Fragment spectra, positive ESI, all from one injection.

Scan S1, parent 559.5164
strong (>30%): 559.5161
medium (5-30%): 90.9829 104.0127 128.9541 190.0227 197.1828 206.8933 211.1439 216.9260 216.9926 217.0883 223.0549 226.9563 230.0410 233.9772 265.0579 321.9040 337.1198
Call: Best ion formula, uncertain: C34H68N2NaO2+. Another ion of the same compound would help confirm this. RT = 730 s

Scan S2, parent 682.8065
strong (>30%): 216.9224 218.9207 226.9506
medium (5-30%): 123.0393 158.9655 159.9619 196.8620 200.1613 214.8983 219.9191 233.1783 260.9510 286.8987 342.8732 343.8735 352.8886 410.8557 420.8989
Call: Reads as inorganic or metal-containing ion. Estimated probability 0.65. RT = 786 s

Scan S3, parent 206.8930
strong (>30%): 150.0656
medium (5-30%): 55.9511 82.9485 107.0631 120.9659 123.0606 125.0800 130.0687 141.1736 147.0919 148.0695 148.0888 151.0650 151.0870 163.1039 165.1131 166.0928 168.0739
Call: Formula: undetermined. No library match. RT = 666 s

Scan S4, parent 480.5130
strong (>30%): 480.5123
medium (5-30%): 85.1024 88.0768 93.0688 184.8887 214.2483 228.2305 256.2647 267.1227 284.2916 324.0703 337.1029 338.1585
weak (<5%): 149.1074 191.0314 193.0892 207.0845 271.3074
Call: Best ion formula, uncertain: C32H66NO+. RT = 588 s

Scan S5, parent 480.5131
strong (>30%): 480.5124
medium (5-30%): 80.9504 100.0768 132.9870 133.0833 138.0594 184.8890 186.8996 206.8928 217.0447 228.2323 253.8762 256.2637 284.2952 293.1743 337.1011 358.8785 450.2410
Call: Best ion formula, uncertain: C32H66NO+. RT = 590 s

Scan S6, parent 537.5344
strong (>30%): 282.2802 [C18H36NO+] 283.2829
medium (5-30%): 107.9665 163.0006 177.0887 181.0870 182.0834 216.9210 218.9254 254.2477 [C16H32NO+] 259.1396 281.2981 282.3310 299.3086 300.3593 301.1109 391.2370 502.2320
Call: Ion C34H69N2O2+, likely [M+H]+ of C34H68N2O2; structure open. Estimated probability 0.72. RT = 731 s.
Possible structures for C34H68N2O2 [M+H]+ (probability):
  N-[2-(hexadecanoylamino)ethyl]hexadecanamide, CCCCCCCCCCCCCCCC(=O)NCCNC(=O)CCCCCCCCCCCCCCC 0.21
  2-hexyl-N-[2-(2-hexyldecanoylamino)ethyl]decanamide, CCCCCCCCC(CCCCCC)C(=O)NCCNC(=O)C(CCCCCC)CCCCCCCC 0.03
  other 0.76

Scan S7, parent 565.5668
strong (>30%): 282.2778 [C18H36NO+] 299.3036 310.3114 [C20H40NO+]
medium (5-30%): 211.2562 213.0078 223.8849 270.9770 272.2842 279.1264 281.2950 [C18H37N2+] 283.2847 300.3078 301.3105 309.3256 [C20H41N2+] 311.3148 327.3360 [C20H43N2O+] 328.3434 565.5634 [C36H73N2O2+ (precursor)]
Call: Best ion formula, uncertain: C36H73N2O2+. Estimated probability 0.59. RT = 635 s.
Possible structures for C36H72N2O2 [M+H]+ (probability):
  N-[2-(hexadecanoylamino)ethyl]octadecanamide, CCCCCCCCCCCCCCCCCC(=O)NCCNC(=O)CCCCCCCCCCCCCCC 0.31
  N-[4-(hexadecanoylamino)butyl]hexadecanamide, CCCCCCCCCCCCCCCC(=O)NCCCCNC(=O)CCCCCCCCCCCCCCC 0.08
  other 0.61

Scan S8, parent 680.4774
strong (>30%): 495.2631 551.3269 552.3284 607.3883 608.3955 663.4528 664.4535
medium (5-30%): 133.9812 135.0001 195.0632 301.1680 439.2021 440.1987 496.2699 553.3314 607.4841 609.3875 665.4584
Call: Best ion formula, uncertain: C42H67NO4P+. A better scan would help confirm this. RT = 666 s

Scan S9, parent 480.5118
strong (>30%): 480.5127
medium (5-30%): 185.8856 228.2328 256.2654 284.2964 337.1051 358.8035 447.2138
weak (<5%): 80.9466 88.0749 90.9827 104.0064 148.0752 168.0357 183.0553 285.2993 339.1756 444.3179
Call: Best ion formula, uncertain: C32H66NO+. A better scan would help confirm this. RT = 586 s

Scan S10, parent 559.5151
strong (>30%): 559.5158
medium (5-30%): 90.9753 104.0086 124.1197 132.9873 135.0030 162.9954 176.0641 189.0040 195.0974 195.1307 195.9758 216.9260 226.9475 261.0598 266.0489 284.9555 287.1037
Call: Best ion formula, uncertain: C34H68N2NaO2+. Another ion of the same compound would help confirm this. Much of the strong signal is not assigned to this ion. RT = 761 s

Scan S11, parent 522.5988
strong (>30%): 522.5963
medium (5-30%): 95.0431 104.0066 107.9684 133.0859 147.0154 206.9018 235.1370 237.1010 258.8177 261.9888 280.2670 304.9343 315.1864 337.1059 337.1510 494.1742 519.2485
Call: Best ion formula, uncertain: C36H76N+. A better scan would help confirm this. Much of the strong signal is not assigned to this ion. RT = 648 s

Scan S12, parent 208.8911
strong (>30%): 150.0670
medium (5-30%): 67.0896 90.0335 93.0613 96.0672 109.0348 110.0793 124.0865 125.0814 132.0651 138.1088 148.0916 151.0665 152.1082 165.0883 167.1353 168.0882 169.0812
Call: Formula: undetermined. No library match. RT = 744 s

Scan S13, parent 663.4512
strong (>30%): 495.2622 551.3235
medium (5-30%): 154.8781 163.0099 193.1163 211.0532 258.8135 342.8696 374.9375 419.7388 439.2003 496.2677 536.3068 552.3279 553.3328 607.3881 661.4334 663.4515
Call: The ion is C42H64O4P+. RT = 667 s

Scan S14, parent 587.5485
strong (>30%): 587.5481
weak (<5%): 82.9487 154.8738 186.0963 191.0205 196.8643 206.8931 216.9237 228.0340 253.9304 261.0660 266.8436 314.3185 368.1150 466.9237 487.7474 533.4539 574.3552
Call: Best ion formula, uncertain: C36H72N2NaO2+. Another ion of the same compound would help confirm this. RT = 635 s

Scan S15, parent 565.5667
strong (>30%): 282.2794 [C18H36NO+] 310.3118 [C20H40NO+]
medium (5-30%): 107.9719 129.1031 [C6H13N2O+] 147.0136 256.8250 281.2955 [C18H37N2+] 283.2819 283.3307 299.3075 309.3248 [C20H41N2+] 311.3155 327.3360 [C20H43N2O+] 328.3357 329.3396 415.0264 565.5649 [C36H73N2O2+ (precursor)]
weak (<5%): 164.9174
Call: Best ion formula, uncertain: C36H73N2O2+. A better scan would help confirm this. Estimated probability 0.83. RT = 636 s.
Possible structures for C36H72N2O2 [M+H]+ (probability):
  N-[2-(hexadecanoylamino)ethyl]octadecanamide, CCCCCCCCCCCCCCCCCC(=O)NCCNC(=O)CCCCCCCCCCCCCCC 0.14
  N-[4-(hexadecanoylamino)butyl]hexadecanamide, CCCCCCCCCCCCCCCC(=O)NCCCCNC(=O)CCCCCCCCCCCCCCC 0.10
  other 0.76

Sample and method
Acquired on: maXis
Run type: blank
Method: maXis QTOF
Title: Coral Interface Metabolomics
